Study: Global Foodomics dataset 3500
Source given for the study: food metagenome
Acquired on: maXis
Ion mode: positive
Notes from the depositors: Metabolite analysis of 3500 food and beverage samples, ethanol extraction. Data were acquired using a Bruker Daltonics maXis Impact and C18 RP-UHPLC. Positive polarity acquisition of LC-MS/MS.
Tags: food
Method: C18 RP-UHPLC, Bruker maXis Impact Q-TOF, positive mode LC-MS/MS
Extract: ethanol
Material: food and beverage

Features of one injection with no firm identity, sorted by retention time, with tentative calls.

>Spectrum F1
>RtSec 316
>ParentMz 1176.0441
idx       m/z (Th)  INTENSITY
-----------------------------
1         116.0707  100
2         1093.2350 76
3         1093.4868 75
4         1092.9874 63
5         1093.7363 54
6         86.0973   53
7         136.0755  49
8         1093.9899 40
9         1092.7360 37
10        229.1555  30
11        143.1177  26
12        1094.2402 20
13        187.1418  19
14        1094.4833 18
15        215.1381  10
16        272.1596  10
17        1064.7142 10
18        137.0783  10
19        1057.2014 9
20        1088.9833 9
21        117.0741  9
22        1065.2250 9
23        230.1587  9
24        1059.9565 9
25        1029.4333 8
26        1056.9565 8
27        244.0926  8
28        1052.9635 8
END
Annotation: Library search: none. Formula: undetermined. Low-mass fragments fit 143.1177 C7H15N2O+, 136.0755 C8H10NO+, 116.0707 C5H10NO2+.

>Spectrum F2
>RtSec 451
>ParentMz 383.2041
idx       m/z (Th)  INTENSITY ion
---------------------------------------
1         383.2042  100       C18H32NaO7+ precursor
2         327.1414  16        C14H24NaO7+ (C4H8 lost)
3         281.1371  8         C15H21O5+
4         267.1191  6         C12H20NaO5+
5         328.1418  3
6         283.1454  2
7         225.0723  2         C9H14NaO5+
8         267.0934  2
9         282.1385  1
10        268.1174  1
END
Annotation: Likely Tributyl citrate, CCCCOC(=O)CC(O)(CC(=O)OCCCC)C(=O)OCCCC (C18H32O7, [M+Na]+). Class: Carboxylic acids and derivatives. Confidence 0.85.
Candidates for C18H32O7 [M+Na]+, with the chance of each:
- Tributyl citrate, CCCCOC(=O)CC(O)(CC(=O)OCCCC)C(=O)OCCCC: 85%
- tris(2-methylpropyl) 2-hydroxypropane-1,2,3-tricarboxylate, CC(C)COC(=O)CC(O)(CC(=O)OCC(C)C)C(=O)OCC(C)C: 6%
- something else: 9%

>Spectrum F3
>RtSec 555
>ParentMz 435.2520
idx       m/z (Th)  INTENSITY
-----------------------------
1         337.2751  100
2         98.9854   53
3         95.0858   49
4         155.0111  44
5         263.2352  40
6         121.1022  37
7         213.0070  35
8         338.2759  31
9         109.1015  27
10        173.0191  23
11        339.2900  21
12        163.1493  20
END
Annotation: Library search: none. Formula: undetermined. Precursor loses H3PO4 to 337.2751. Low-mass fragments fit 109.1015 C8H13+, 95.0858 C7H11+.

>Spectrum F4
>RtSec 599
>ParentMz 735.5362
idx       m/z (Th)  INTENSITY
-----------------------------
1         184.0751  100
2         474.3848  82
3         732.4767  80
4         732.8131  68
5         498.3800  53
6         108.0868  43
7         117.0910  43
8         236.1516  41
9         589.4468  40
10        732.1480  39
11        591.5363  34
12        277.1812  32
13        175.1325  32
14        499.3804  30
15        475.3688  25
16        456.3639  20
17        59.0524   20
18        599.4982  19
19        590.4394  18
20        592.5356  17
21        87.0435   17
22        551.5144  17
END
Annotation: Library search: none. Formula: undetermined. Low-mass fragments fit 117.0910 C6H13O2+, 87.0435 C4H7O2+.

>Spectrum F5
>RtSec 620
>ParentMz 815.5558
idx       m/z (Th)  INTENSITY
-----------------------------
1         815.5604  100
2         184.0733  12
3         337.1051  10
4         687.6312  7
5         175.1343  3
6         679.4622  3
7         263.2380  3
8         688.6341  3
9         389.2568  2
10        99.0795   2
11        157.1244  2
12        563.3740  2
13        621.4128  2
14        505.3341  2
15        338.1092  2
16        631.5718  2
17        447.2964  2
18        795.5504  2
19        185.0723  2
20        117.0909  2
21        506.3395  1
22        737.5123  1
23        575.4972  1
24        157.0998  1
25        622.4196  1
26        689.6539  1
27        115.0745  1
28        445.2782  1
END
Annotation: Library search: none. Formula: undetermined. Precursor loses HF to 795.5504. Low-mass fragments fit 117.0909 C6H13O2+.

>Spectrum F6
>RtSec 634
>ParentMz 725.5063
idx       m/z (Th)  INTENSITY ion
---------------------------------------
1         148.9966  100       C2H7NaO4P+
2         603.5323  65        C37H72NaO4+
3         599.5011  50        C37H68NaO4+
4         723.4913  46
5         725.5014  39        C39H75NaO8P+ precursor
6         600.5025  28
7         597.4821  27
8         601.5162  22        C37H70NaO4+
9         604.5419  22
10        598.4841  21
11        575.5025  21
12        577.5170  17
13        722.4749  12
14        341.3088  11
15        551.5059  10
16        602.5262  9
17        578.5225  9
18        167.0112  8
19        150.0018  7
20        598.4473  7
21        183.0449  6         C12H7O2+
22        81.0708   6
23        579.5194  6
24        467.2523  6         C23H41NaO6P+
25        119.0840  5
26        576.4926  5
27        449.3073  5
28        624.5090  5
END
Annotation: C39H75NaO8P+; most likely C39H75O8P as [M+Na]+. No structure assigned. Class: Glycerophospholipids. Confidence 0.94.
Candidates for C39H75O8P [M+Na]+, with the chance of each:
- 1-palmitoyl-2-oleoyl-glycero-3-phosphoethanol, CCCCCCCCC=CCCCCCCCC(=O)OC(COC(=O)CCCCCCCCCCCCCCC)COP(=O)(O)OCC: 30%
- CCCCCCCCC=CCCCCCCCC(=O)OCC(COP(=O)(O)OCC)OC(=O)CCCCCCCCCCCCCCC: 11%
- something else: 59%
